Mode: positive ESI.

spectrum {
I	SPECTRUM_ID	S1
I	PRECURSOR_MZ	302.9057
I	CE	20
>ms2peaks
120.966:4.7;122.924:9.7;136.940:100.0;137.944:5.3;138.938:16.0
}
Likely inorganic or metal-containing ion. It comes off at 18.4 min.

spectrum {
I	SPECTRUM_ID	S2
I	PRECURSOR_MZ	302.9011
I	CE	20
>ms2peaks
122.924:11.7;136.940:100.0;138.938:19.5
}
Likely inorganic or metal-containing ion. A better scan would help confirm this. It comes off at 18.5 min.

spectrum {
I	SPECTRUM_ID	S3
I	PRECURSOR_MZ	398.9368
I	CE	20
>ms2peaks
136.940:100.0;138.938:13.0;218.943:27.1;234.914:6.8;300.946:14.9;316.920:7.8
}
Likely inorganic or metal-containing ion. It comes off at 18.5 min.

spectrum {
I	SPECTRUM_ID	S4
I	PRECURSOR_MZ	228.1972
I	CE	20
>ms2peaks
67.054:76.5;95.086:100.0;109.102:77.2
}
The ion is C13H26NO2+. A better scan would help confirm this. It comes off at 27.3 min.
Peak assignments: 67.054: C5H7+ | 95.086: C7H11+ | 109.102: C8H13+

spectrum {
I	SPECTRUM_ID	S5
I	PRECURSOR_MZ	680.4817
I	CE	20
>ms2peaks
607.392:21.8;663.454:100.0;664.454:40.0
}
Tentative composition C42H67NO4P+. It comes off at 27.5 min.
Peak assignments: 607.392: C38H56O4P+ loss of C4H11N | 663.454: C42H64O4P+ loss of NH3 | 664.454: C41H63NO4P+ loss of CH4

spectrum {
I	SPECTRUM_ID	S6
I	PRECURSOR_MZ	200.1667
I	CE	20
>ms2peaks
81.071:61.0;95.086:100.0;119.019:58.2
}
The ion is C11H22NO2+. A better scan would help confirm this. It comes off at 27.7 min.
Peak assignments: 81.071: C6H9+ | 95.086: C7H11+

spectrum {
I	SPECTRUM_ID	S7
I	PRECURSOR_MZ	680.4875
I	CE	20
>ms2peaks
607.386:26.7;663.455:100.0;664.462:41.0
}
[M+NH4]+ of C42H63O4P; best candidate, uncertain: Tris(2,4-di-tert-butylphenyl)phosphate, CC(C)(C)c1ccc(OP(=O)(Oc2ccc(C(C)(C)C)cc2C(C)(C)C)Oc2ccc(C(C)(C)C)cc2C(C)(C)C)c(C(C)(C)C)c1. It comes off at 27.8 min.
Ranked candidates for C42H63O4P [M+NH4]+: Tris(2,4-di-tert-butylphenyl)phosphate, CC(C)(C)c1ccc(OP(=O)(Oc2ccc(C(C)(C)C)cc2C(C)(C)C)Oc2ccc(C(C)(C)C)cc2C(C)(C)C)c(C(C)(C)C)c1: 51% | not listed: 49%
Peak assignments: 607.386: C38H56O4P+ loss of C4H11N | 663.455: C42H64O4P+ loss of NH3

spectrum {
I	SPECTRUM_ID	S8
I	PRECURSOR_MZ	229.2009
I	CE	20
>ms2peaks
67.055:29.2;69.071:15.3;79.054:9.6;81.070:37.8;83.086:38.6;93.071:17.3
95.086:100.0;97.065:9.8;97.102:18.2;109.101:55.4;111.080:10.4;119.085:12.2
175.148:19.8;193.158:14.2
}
Tentative composition C13H26NO2+. What was isolated is the M+1 isotope of that ion. It comes off at 28.0 min.

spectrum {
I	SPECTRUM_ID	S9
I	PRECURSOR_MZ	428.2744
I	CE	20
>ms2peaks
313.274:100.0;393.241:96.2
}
The ion is C19H43NO7P+. A better scan would help confirm this. It comes off at 28.0 min.

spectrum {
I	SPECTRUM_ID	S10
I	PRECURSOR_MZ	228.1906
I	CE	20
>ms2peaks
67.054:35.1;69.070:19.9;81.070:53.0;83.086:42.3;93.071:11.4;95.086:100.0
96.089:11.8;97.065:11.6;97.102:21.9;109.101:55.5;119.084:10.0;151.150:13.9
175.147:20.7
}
No annotation. It comes off at 28.0 min.

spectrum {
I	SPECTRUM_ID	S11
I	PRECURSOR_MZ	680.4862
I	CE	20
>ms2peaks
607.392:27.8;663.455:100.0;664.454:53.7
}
Tentative composition C42H67NO4P+. It comes off at 28.1 min.
Peak assignments: 607.392: C38H56O4P+ loss of C4H11N | 663.455: C42H64O4P+ loss of NH3 | 664.454: C41H63NO4P+ loss of CH4

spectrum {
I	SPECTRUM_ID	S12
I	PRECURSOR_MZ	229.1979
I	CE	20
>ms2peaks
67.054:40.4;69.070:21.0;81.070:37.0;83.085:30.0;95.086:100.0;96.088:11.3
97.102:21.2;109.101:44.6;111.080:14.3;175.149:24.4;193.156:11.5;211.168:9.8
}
The ion is C13H26NO2+. What was isolated is the M+1 isotope of that ion. It comes off at 28.2 min.

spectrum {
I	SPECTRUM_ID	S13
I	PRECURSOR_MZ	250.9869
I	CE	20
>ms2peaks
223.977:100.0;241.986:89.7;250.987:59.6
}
Likely inorganic or metal-containing ion. It comes off at 28.5 min.

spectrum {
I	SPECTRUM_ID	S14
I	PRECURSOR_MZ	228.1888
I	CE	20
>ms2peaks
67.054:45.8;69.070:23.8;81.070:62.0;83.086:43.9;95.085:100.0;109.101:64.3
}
Unassigned. It comes off at 28.5 min.

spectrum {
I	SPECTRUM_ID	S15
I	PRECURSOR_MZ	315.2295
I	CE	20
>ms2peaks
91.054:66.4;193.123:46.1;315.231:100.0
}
Tentative composition C21H31O2+. It comes off at 28.5 min.
Peak assignments: 91.054: C7H7+ | 193.123: C12H17O2+ | 315.231: precursor

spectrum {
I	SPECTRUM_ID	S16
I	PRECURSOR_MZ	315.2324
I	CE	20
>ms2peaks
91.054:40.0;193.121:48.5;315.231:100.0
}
Tentative composition C21H31O2+. It comes off at 28.5 min.
Peak assignments: 91.054: C7H7+ | 193.121: C12H17O2+ | 315.231: precursor

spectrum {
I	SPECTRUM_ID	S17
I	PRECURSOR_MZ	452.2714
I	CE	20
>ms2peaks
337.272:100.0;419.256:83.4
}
Tentative composition C21H43NO7P+. Class: Glycerophospholipids. A better scan would help confirm this. It comes off at 28.6 min.

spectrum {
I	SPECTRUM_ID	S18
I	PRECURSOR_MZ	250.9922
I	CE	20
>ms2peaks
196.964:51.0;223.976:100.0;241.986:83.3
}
Likely inorganic or metal-containing ion. A better scan would help confirm this. It comes off at 28.6 min.

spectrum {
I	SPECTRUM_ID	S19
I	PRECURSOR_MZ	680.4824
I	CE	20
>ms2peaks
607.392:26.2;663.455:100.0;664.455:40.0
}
Tentative composition C42H67NO4P+. It comes off at 28.7 min.
Peak assignments: 607.392: C38H56O4P+ loss of C4H11N | 663.455: C42H64O4P+ loss of NH3

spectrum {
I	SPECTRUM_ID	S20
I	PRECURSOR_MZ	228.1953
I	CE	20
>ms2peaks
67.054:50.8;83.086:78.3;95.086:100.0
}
The ion is C13H26NO2+. It comes off at 28.8 min.
Peak assignments: 67.054: C5H7+ | 83.086: C6H11+ | 95.086: C7H11+

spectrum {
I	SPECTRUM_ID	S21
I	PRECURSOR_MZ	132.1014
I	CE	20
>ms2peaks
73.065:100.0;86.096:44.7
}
C6H14NO2+; most likely C6H13NO2 as [M+H]+. No structure assigned. It comes off at 29.2 min.
Peak assignments: 73.065: C4H9O+ loss of C2H5NO | 86.096: C5H12N+ loss of CH2O2

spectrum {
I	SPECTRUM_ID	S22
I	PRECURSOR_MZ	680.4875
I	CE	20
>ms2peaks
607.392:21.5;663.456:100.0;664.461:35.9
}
[M+NH4]+ of C42H63O4P; best candidate, uncertain: Tris(2,4-di-tert-butylphenyl)phosphate, CC(C)(C)c1ccc(OP(=O)(Oc2ccc(C(C)(C)C)cc2C(C)(C)C)Oc2ccc(C(C)(C)C)cc2C(C)(C)C)c(C(C)(C)C)c1. It comes off at 29.2 min.
Ranked candidates for C42H63O4P [M+NH4]+: Tris(2,4-di-tert-butylphenyl)phosphate, CC(C)(C)c1ccc(OP(=O)(Oc2ccc(C(C)(C)C)cc2C(C)(C)C)Oc2ccc(C(C)(C)C)cc2C(C)(C)C)c(C(C)(C)C)c1: 51% | not listed: 49%
Peak assignments: 607.392: C38H56O4P+ loss of C4H11N | 663.456: C42H64O4P+ loss of NH3

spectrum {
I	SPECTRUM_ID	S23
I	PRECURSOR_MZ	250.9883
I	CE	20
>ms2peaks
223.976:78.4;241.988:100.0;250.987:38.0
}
Likely inorganic or metal-containing ion. It comes off at 29.3 min.

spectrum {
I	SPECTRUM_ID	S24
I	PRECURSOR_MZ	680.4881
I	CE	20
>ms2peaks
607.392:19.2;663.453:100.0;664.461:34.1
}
[M+NH4]+ of C42H63O4P; best candidate, uncertain: Tris(2,4-di-tert-butylphenyl)phosphate, CC(C)(C)c1ccc(OP(=O)(Oc2ccc(C(C)(C)C)cc2C(C)(C)C)Oc2ccc(C(C)(C)C)cc2C(C)(C)C)c(C(C)(C)C)c1. It comes off at 29.4 min.
Ranked candidates for C42H63O4P [M+NH4]+: Tris(2,4-di-tert-butylphenyl)phosphate, CC(C)(C)c1ccc(OP(=O)(Oc2ccc(C(C)(C)C)cc2C(C)(C)C)Oc2ccc(C(C)(C)C)cc2C(C)(C)C)c(C(C)(C)C)c1: 51% | not listed: 49%
Peak assignments: 607.392: C38H56O4P+ loss of C4H11N | 663.453: C42H64O4P+ loss of NH3

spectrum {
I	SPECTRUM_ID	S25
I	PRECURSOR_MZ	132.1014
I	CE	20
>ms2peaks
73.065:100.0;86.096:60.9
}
C6H14NO2+; most likely C6H13NO2 as [M+H]+. No structure assigned. It comes off at 29.4 min.
Peak assignments: 73.065: C4H9O+ loss of C2H5NO | 86.096: C5H12N+ loss of CH2O2

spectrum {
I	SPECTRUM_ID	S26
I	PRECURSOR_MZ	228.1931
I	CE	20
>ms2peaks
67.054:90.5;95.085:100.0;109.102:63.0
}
The ion is C13H26NO2+. A better scan would help confirm this. It comes off at 29.5 min.
Peak assignments: 67.054: C5H7+ | 95.085: C7H11+ | 109.102: C8H13+

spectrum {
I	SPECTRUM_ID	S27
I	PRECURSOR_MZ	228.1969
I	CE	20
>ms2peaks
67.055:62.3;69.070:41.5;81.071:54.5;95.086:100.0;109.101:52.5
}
The ion is C13H26NO2+. A better scan would help confirm this. It comes off at 29.5 min.
Peak assignments: 67.055: C5H7+ | 69.070: C5H9+ | 81.071: C6H9+ | 95.086: C7H11+ | 109.101: C8H13+

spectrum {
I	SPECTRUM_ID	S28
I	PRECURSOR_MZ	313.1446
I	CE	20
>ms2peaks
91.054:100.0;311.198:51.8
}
Tentative composition C20H17N4+. It comes off at 29.5 min.
Ranked candidates for C20H16N4 [M+H]+: N-benzyl-2-pyridin-3-ylquinazolin-4-amine, c1ccc(CNc2nc(-c3cccnc3)nc3ccccc23)cc1: 19% | Cc1cc(NCc2ccccc2)n2c(nc3ccccc32)c1C#N: 3% | not listed: 78%
Peak assignments: 91.054: C7H7+

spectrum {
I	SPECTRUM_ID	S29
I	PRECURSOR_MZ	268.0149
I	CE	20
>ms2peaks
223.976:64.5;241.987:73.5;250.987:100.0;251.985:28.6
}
Likely inorganic or metal-containing ion. It comes off at 29.6 min.

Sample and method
Species: Homo sapiens
MS platform: Bruker Impact II QqTOF
Preparation in this study: Serum extracted with methanol and methyl tert-butyl ether, polar phase reconstituted in acetonitrile/water; HILIC (SeQuant ZIC-pHILIC) LC-MS/MS on Bruker Impact II QqTOF, data-dependent acquisition, positive mode.
Clinical group: compensated NAFLD-related cirrhosis
Method: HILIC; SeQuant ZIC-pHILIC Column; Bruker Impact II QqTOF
Material: serum
Sample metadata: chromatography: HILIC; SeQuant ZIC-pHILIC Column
Study: Cirrhosis-related metabolomics study
